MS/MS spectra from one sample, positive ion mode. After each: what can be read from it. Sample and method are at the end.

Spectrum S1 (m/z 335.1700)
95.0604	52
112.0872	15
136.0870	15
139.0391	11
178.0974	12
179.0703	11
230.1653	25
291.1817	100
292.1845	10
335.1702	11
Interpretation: Fragments with one fitting formula: 136.0870 C7H10N3+, 112.0872 C5H10N3+, 95.0604 C5H7N2+. Formula: undetermined. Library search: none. Elutes at 1.3 min.

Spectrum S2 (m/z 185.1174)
57.0702	48	C4H9+
79.0543	68	C6H7+
81.0699	71	C6H9+
84.9597	100
107.0856	51	C8H11+ (loss of C2H6O3)
121.1012	75	C9H13+ (loss of CH2O2 + H2O)
125.0598	73	C7H9O2+ (loss of C3H8O)
139.0755	51	C8H11O2+ (loss of C2H6O)
167.1069	57	C10H15O2+ (loss of H2O)
185.1172	58	C10H17O3+ (precursor)
Interpretation: Likely formula C10H16O3 ([M+H]+, ion C10H17O3+). (p = 0.93). Elutes at 1.3 min.

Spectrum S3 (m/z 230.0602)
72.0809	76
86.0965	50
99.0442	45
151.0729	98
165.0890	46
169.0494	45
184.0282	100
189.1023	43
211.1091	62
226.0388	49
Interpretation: Fragments with one fitting formula: 99.0442 C5H7O2+, 72.0809 C4H10N+. Formula: undetermined. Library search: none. Elutes at 1.3 min.

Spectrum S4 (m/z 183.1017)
113.9637	80
119.0855	39	C9H11+ (loss of CH2O2 + H2O)
123.0441	47	C7H7O2+ (loss of C3H8O)
123.0804	70	C8H11O+ (loss of C2H4O2)
131.9743	51
137.0961	38	C9H13O+ (loss of CH2O2)
151.0727	36
159.9691	37
165.0909	80	C10H13O2+ (loss of H2O)
183.1014	100	C10H15O3+ (precursor)
Interpretation: Likely formula C10H14O3 ([M+H]+, ion C10H15O3+). (p = 0.84). Elutes at 1.3 min.

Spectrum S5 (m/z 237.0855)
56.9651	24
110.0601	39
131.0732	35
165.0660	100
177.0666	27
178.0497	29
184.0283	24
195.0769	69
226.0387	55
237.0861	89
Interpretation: Fragments with one fitting formula: 110.0601 C6H8NO+. Formula: undetermined. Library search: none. Elutes at 1.3 min.

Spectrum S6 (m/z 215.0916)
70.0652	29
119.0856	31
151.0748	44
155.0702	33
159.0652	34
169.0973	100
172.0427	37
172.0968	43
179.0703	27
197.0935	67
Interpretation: Mass differences fit 2 H2O to 179.0703, C2H4O2 to 155.0702, CH2O2 + H2O to 151.0748. Fragments with one fitting formula: 169.0973 C8H13N2O2+, 159.0652 C7H11O4+, 155.0702 C8H11O3+, 70.0652 C4H8N+. Formula: undetermined. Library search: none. Elutes at 1.3 min.

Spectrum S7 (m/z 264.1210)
91.0542	7	C7H7+
115.0755	3
120.0808	67	C8H10N+
175.0870	6
181.0859	3
203.0849	6
205.0978	4
223.0942	100	C10H16NaO4+ (loss of C2H3N)
224.0979	7
245.0956	10
Interpretation: Ion formula probably C12H19NNaO4+. A better scan would help confirm this. (p = 0.72). Elutes at 1.3 min.

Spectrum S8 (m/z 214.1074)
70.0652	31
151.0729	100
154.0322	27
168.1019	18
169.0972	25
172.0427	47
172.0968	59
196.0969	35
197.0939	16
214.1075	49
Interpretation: The ion is C10H16NO4+. Elutes at 1.4 min.

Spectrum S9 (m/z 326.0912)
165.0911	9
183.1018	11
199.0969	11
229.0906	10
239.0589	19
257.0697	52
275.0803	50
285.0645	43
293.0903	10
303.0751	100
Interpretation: Formula: undetermined. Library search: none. Elutes at 1.4 min.

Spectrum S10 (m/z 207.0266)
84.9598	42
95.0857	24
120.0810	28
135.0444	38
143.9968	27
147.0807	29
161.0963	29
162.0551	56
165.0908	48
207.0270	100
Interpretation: Formula: undetermined. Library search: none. Elutes at 1.4 min.

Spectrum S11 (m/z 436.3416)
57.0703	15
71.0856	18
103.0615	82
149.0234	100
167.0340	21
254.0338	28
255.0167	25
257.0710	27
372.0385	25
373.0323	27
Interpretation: Ion formula probably C26H46NO4+. Elutes at 1.4 min.

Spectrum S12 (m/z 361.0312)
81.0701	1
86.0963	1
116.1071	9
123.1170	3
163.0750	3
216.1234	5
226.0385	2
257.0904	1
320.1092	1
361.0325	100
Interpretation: Fragments with one fitting formula: 123.1170 C9H15+, 116.1071 C6H14NO+, 86.0963 C5H12N+, 81.0701 C6H9+. Formula: undetermined. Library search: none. Elutes at 1.4 min.

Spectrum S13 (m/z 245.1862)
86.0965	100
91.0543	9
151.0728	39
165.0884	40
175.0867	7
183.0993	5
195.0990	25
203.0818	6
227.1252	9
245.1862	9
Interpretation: Tentatively H-Leu-Ile-OH, CCC(C)C(NC(=O)C(N)CC(C)C)C(=O)O or a related isomer (C12H24N2O3, [M+H]+). Some main peaks are unassigned, so the spectrum may be mixed. Elutes at 1.4 min.

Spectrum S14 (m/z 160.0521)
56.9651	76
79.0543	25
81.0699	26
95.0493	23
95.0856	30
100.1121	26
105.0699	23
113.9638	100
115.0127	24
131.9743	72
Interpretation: Fragments with one fitting formula: 95.0856 C7H11+, 95.0493 C6H7O+, 81.0699 C6H9+, 79.0543 C6H7+. Formula: undetermined. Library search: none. Elutes at 1.4 min.

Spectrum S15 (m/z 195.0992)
69.0448	4
89.0597	4
98.0713	3
110.0601	8
136.0394	26
154.0499	5
165.0884	100	C8H14NaO2+ (loss of CH2O)
166.0926	4
178.0499	25
Interpretation: Ion formula probably C9H16NaO3+. A better scan would help confirm this. (p = 0.76). Elutes at 1.4 min.

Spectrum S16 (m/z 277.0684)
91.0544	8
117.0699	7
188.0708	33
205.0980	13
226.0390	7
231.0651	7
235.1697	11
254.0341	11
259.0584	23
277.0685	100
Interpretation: Ion formula probably C12H14NaO6+. Elutes at 1.4 min.

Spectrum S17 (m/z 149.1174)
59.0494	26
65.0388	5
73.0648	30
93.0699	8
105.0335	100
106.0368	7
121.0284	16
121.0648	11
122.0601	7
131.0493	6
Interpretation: Likely formula C7H16O3 ([M+H]+, ion C7H17O3+). Elutes at 1.5 min.

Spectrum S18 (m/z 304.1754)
113.0598	100	C6H9O2+
205.0625	5
214.0673	5
219.0645	6
221.0450	5
238.9639	13
256.9745	16
263.0556	4
280.9742	5
298.9849	13
Interpretation: Tentatively C=C(C)C(=O)OCCOCCOCCOC(=O)C(=C)C (C14H22O6, [M+NH4]+). (p = 0.63). Elutes at 1.5 min.
Candidates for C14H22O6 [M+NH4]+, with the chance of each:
  C=C(C)C(=O)OCCOCCOCCOC(=O)C(=C)C, p=0.63
  not listed, p=0.37

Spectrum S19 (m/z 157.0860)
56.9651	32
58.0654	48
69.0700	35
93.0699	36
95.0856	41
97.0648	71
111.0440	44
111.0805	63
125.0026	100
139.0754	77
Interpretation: Mass differences fit H2O to 139.0754, CH2O2 to 111.0805, C2H6O to 111.0440, C2H4O2 to 97.0648. Fragments with one fitting formula: 111.0805 C7H11O+, 111.0440 C6H7O2+, 97.0648 C6H9O+, 95.0856 C7H11+, 93.0699 C7H9+, 69.0700 C5H9+. Formula: undetermined. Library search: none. Elutes at 1.5 min.

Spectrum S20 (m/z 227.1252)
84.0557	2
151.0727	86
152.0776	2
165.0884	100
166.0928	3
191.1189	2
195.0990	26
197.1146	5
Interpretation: Mass differences fit CH4O to 195.0990. Formula candidates: C10H20NaO4+ (62% of fragment height). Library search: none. Elutes at 1.5 min.

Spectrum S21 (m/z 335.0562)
95.0604	43	C5H7N2+
112.0870	14
130.0651	13	C9H8N+
136.0871	14
230.1654	21
245.0242	15	C10H11Cl2N2O+ (loss of C3H6O3)
257.0244	27	C11H11Cl2N2O+ (loss of C2H6O3)
287.0349	98	C12H13Cl2N2O2+ (loss of CH4O2)
291.1816	90
299.0348	100	C13H13Cl2N2O2+ (loss of 2 H2O)
Interpretation: Tentatively CC(=O)Nc1ccc(C(O)C(CO)NC(=O)C(Cl)Cl)cc1 or a related isomer (C13H16Cl2N2O4, [M+H]+). (p = 0.51). Elutes at 1.5 min.
Candidates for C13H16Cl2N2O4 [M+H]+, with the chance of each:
  CC(=O)Nc1ccc(C(O)C(CO)NC(=O)C(Cl)Cl)cc1, p=0.34
  not listed, p=0.66

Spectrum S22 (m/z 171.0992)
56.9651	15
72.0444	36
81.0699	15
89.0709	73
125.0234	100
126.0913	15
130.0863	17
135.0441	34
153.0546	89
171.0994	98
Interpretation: Fragments with one fitting formula: 130.0863 C6H12NO2+, 126.0913 C7H12NO+. Formula: undetermined. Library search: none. Elutes at 1.5 min.

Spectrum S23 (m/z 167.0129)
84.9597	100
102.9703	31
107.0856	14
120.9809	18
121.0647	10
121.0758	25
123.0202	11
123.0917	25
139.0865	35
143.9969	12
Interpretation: Reads as calcium adduct ion (CaC5H7N2O2+). A better scan would help confirm this. (p = 0.87). Elutes at 1.5 min.

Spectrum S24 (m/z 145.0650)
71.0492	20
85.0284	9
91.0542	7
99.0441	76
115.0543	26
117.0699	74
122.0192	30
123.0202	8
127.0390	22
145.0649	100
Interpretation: The ion is C10H9O+. Elutes at 1.5 min.

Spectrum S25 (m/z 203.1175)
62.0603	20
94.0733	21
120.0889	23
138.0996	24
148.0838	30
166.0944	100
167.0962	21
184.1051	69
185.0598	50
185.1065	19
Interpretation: Ion formula probably C12H15N2O+. A better scan would help confirm this. Some main peaks are unassigned, so the spectrum may be mixed. Elutes at 1.5 min.

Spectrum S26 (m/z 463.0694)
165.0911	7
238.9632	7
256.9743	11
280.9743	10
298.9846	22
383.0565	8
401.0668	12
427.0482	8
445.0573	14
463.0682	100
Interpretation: Mass differences fit 2 H2O to 427.0482. Formula: undetermined. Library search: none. Elutes at 1.5 min.

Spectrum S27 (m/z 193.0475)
56.9651	9
133.0649	7
135.0442	5	C8H7O2+ (loss of C2H2O2)
146.0600	12
147.0441	45	C9H7O2+ (loss of CH2O2)
151.0393	9	C8H7O3+ (loss of C2H2O)
161.0598	6
165.0547	41	C9H9O3+ (loss of CO)
174.0550	8
193.0483	100	C10H9O4+ (precursor)
Interpretation: Ion formula probably C10H9O4+. (p = 0.70). Elutes at 1.5 min.

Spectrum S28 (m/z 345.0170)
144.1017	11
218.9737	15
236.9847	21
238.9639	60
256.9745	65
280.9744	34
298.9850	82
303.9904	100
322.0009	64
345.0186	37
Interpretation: Reads as inorganic or metal-containing ion. (p = 0.80). Elutes at 1.5 min.

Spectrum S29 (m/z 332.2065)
95.0494	12	C6H7O+
97.0285	26	C5H5O2+
139.0391	45	C7H7O3+
149.0235	13	C8H5O3+
149.0598	100	C9H9O2+
165.0901	13	C10H13O2+
187.1445	17
257.0695	14
291.0080	15
309.0192	17
Interpretation: Likely formula C16H26O6 ([M+NH4]+, ion C16H30NO6+). (p = 0.89). Elutes at 1.5 min.

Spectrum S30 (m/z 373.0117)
129.0545	5	C6H9O3+
147.0649	12	C6H11O4+
201.1129	4
205.0157	4
221.0122	15
255.0538	5
257.0698	7
288.0581	12
356.1317	5
373.0105	100	C13H16Cl2KN2O4+ (precursor)
Interpretation: Ion formula probably C13H16Cl2KN2O4+. This ion alone may not settle the call. (p = 0.72). Elutes at 1.5 min.

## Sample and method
Mass spectrometer: Q Exactive
Run type: pooled QC
Method: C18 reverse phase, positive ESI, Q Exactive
Dataset: Chemical and Genetic Fungal Diversity
